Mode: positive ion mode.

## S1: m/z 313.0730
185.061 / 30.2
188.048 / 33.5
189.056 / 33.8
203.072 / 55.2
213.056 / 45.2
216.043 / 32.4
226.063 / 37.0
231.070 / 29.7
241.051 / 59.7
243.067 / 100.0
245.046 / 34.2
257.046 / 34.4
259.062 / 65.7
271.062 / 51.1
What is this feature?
The ion is C17H13O6+.

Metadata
Study organism: Fungus from Brazilian amazon
MS platform: Xevo G2-S QTof
Study design: Metabolomic profiling of fungal isolates from the Brazilian Amazon. Each run is a different isolate extract, with no designed comparison between conditions.
Method: Xevo G2-S QTof
Setting: Brazilian Amazon
Data set: Metabolomic of Fungus from Brazilian amazon
